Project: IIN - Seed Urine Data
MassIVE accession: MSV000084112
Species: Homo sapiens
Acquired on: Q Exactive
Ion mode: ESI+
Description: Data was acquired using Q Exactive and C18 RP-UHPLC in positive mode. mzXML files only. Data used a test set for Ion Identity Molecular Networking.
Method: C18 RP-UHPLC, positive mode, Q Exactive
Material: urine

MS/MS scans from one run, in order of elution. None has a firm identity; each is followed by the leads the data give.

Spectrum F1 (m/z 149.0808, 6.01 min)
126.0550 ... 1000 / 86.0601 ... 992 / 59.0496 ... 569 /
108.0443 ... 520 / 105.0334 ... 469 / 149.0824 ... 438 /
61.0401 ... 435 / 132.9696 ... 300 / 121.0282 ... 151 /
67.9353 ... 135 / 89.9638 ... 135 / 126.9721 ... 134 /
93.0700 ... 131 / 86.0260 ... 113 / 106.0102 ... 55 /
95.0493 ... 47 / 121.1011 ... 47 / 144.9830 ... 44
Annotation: Likely formula C6H12O4 ([M+H]+, ion C6H13O4+). Much of the strong signal is not assigned to this ion.

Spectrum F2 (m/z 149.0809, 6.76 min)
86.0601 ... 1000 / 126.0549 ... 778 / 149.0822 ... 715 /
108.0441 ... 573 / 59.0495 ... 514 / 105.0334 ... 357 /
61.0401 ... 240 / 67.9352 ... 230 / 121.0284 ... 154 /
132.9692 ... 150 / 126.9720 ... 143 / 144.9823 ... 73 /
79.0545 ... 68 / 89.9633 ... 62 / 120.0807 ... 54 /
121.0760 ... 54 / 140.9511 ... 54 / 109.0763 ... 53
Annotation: Likely formula C6H12O4 ([M+H]+, ion C6H13O4+).

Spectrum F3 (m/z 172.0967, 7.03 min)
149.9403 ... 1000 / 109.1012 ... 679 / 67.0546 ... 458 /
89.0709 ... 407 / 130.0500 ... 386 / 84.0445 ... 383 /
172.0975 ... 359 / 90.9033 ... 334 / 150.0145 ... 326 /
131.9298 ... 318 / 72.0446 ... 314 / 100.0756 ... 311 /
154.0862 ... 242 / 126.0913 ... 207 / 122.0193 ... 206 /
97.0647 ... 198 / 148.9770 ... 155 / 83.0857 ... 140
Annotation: Composition C8H14NO3+; not identified further.

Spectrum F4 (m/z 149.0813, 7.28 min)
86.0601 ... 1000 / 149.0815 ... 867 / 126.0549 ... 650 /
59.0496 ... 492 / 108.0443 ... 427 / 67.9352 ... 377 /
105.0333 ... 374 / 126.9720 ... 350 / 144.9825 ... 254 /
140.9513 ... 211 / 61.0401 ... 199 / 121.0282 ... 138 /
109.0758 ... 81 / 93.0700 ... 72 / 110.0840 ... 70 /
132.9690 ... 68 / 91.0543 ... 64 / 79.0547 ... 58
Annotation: Likely formula C6H12O4 ([M+H]+, ion C6H13O4+). Much of the strong signal is not assigned to this ion.

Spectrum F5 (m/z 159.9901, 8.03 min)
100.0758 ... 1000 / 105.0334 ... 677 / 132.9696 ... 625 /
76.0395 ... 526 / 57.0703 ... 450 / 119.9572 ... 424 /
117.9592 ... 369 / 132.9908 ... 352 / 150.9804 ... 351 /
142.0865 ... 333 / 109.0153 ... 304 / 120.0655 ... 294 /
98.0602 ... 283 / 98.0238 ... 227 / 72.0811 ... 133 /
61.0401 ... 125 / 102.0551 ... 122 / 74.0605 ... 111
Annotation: No annotation.

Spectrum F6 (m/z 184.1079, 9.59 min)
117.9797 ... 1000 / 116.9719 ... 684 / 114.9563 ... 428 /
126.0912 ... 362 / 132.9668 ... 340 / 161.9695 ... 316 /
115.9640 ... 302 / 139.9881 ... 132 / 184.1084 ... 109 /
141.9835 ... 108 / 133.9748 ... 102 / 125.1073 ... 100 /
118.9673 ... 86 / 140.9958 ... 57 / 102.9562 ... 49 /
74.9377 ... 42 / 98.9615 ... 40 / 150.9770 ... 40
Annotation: Best ion formula, uncertain: C8H14N3O2+. Another ion of the same compound would help confirm this. Much of the strong signal is not assigned to this ion.

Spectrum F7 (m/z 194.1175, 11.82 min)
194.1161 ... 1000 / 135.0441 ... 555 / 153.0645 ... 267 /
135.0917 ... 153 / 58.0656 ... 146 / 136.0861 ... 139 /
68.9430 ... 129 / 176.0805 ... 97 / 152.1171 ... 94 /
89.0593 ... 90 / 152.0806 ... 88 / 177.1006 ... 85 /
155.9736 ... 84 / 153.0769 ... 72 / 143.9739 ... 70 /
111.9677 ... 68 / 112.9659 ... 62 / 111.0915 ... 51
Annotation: Likely formula C11H15NO2 ([M+H]+, ion C11H16NO2+).
